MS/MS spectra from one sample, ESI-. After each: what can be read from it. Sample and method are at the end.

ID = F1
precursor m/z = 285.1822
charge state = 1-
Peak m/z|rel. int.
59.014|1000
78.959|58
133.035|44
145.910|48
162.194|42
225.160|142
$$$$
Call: Ion formula probably C14H25N2O4-. Estimated probability 0.77. tR 1.5 min. CE 35.
Fragment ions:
59.014 C2H3O2-
225.160 C12H21N2O2- loss of C2H4O2

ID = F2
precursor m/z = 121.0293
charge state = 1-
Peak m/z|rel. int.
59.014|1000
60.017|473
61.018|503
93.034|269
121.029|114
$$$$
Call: C7H5O2-; most likely C7H6O2 as [M-H]-. No structure assigned. tR 1.5 min. CE 35.

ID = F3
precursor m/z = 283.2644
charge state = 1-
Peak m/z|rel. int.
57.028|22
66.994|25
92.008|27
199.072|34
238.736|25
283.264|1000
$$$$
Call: Ion formula probably C18H35O2-. tR 1.5 min. CE 35.

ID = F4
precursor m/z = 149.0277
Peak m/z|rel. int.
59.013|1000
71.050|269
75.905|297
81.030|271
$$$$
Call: C5H9O3S-; most likely C5H10O3S as [M-H]-. No structure assigned. Estimated probability 0.80. tR 1.6 min. CE 35.
Fragment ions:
59.013 C2H3O2- loss of C3H6OS
71.050 C4H7O- loss of CH2O2S

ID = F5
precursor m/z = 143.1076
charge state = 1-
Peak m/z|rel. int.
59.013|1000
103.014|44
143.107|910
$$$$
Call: C8H15O2-; most likely C8H16O2 as [M-H]-. No structure assigned. Estimated probability 0.76. tR 1.6 min. CE 35.
Chance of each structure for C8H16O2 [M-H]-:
Hexyl acetate, CCCCCCOC(C)=O, p=25%
not listed, p=75%
Fragment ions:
59.013 C2H3O2- loss of C6H12
143.107 precursor

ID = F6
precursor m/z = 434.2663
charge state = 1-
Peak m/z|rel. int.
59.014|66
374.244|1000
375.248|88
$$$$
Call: C23H36N3O5-; most likely C21H33N3O3 as [M+CH3COO]-. No structure assigned. Class: Benzene and substituted derivatives. Estimated probability 0.78. tR 1.6 min. CE 35.
Chance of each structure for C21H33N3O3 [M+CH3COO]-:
CC(C)(C)C(=O)Nc1cc(NC(=O)C(C)(C)C)cc(NC(=O)C(C)(C)C)c1, p=31%
N-[3,5-bis(3-methylbutanoylamino)phenyl]-3-methylbutanamide, CC(C)CC(=O)Nc1cc(NC(=O)CC(C)C)cc(NC(=O)CC(C)C)c1, p=4%
not listed, p=65%
Fragment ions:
59.014 C2H3O2-
374.244 C21H32N3O3- loss of C2H4O2

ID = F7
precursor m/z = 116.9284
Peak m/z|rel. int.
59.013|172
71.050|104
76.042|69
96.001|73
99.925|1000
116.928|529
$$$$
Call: Formula: undetermined. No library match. tR 1.6 min. CE 35.

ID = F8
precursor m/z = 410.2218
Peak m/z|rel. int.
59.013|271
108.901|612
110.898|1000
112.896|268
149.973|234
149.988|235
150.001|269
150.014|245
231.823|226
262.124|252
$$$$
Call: Ion formula probably C21H33ClN3O3-. Another ion of the same compound would help confirm this. Some main peaks are unassigned, so the spectrum may be mixed. tR 1.6 min. CE 35.

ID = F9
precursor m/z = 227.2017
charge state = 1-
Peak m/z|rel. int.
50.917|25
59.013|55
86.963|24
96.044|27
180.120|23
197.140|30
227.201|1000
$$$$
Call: Ion formula C14H27O2-; adduct and structure open. Possibly formed in the source. tR 1.6 min. CE 35.

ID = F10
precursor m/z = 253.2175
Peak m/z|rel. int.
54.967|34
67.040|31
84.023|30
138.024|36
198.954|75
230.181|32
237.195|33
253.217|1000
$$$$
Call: Ion formula probably C16H29O2-. Possibly formed in the source. tR 1.6 min. CE 35.

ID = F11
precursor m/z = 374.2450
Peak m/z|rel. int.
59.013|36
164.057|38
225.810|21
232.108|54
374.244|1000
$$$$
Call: Ion formula probably C21H32N3O3-. This scan alone may not settle the call. Estimated probability 0.69. tR 1.6 min. CE 35.
Chance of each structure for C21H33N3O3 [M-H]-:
CC(C)(C)C(=O)Nc1cc(NC(=O)C(C)(C)C)cc(NC(=O)C(C)(C)C)c1, p=19%
CC(C)(C)C(=O)Nc1ccc(NC(=O)C(C)(C)C)c(NC(=O)C(C)(C)C)c1, p=3%
not listed, p=78%
Fragment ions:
59.013 C2H3O2-
232.108 C12H14N3O2-
374.244 precursor

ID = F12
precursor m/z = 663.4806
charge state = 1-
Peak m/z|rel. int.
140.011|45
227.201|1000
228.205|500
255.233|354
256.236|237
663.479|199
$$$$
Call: Lipid PE 30:0 (C35H70NO8P, [M-H]-); chains and positions are not fixed. The selected precursor is its M+1 isotope peak. Estimated probability 0.92. tR 1.6 min. CE 35.

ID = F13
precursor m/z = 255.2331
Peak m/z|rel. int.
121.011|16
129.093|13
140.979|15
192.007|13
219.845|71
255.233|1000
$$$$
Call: Ion formula probably C16H31O2-. This scan alone may not settle the call. tR 1.6 min. CE 35.

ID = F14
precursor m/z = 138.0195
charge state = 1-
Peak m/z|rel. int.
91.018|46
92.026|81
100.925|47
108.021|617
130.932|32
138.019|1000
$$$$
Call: [M-H]- of C6H5NO3; best candidate, uncertain: 4-Nitrophenol, O=[N+]([O-])c1ccc(O)cc1. tR 1.6 min. CE 35.

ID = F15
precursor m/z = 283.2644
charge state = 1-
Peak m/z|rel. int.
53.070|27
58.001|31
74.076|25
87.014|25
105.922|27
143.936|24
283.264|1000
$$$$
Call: Ion formula probably C18H35O2-. tR 1.6 min. CE 35.

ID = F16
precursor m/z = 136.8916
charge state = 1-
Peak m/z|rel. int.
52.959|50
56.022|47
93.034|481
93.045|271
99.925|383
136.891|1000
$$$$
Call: Reads as inorganic or metal-containing ion. This scan alone may not settle the call. Estimated probability 0.78. tR 1.6 min. CE 35.

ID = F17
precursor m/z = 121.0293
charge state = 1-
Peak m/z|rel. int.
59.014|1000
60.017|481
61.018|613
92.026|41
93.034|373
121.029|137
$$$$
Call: C7H5O2-; most likely C7H6O2 as [M-H]-. No structure assigned. tR 1.6 min. CE 35.

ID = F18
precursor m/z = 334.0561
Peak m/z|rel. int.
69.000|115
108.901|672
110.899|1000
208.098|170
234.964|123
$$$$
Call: Reads as inorganic or metal-containing ion. Estimated probability 0.65. tR 1.6 min. CE 35.

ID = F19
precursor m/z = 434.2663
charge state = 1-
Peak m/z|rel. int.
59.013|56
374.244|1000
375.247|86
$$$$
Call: C23H36N3O5-; most likely C21H33N3O3 as [M+CH3COO]-. No structure assigned. Class: Benzene and substituted derivatives. Estimated probability 0.78. tR 1.7 min. CE 35.
Chance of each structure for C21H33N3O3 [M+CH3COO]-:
CC(C)(C)C(=O)Nc1cc(NC(=O)C(C)(C)C)cc(NC(=O)C(C)(C)C)c1, p=31%
N-[3,5-bis(3-methylbutanoylamino)phenyl]-3-methylbutanamide, CC(C)CC(=O)Nc1cc(NC(=O)CC(C)C)cc(NC(=O)CC(C)C)c1, p=4%
not listed, p=65%
Fragment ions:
59.013 C2H3O2-
374.244 C21H32N3O3- loss of C2H4O2

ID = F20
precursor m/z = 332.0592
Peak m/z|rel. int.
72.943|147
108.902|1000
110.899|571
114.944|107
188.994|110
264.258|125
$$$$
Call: Reads as inorganic or metal-containing ion. Estimated probability 0.80. tR 1.7 min. CE 35.

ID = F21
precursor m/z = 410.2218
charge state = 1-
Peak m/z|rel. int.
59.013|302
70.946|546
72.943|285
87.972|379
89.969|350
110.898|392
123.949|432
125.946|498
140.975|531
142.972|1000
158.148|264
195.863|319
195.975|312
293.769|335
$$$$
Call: Ion formula probably C21H33ClN3O3-. Another ion of the same compound would help confirm this. Some main peaks are unassigned, so the spectrum may be mixed. tR 1.7 min. CE 35.

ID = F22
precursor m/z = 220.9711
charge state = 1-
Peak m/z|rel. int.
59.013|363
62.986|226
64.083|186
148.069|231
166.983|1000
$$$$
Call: Reads as inorganic or metal-containing ion. This scan alone may not settle the call. Estimated probability 0.78. tR 1.7 min. CE 35.

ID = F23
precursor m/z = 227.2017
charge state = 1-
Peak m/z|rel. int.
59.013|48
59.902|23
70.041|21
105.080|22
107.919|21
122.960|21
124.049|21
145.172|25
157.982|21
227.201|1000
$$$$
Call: Ion formula C14H27O2-; adduct and structure open. Possibly formed in the source. tR 1.7 min. CE 35.

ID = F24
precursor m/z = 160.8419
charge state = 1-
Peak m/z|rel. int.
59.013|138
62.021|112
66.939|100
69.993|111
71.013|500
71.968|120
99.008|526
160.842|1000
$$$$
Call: Formula: undetermined. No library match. tR 1.7 min. CE 35.

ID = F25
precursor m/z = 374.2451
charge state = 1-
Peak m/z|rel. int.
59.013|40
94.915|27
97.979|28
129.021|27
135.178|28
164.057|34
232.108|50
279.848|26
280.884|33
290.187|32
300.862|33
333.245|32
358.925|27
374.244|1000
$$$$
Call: Ion formula probably C21H32N3O3-. Another ion of the same compound would help confirm this. tR 1.7 min. CE 35.

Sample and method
Source: Vibrio cholerae
MS platform: Thermo Fusion Orbitrap
Run details: strain: N16961 background; method: hilic neg; material: bacterial cells; factor: mutanat; sample source: Bacterial origin
Title: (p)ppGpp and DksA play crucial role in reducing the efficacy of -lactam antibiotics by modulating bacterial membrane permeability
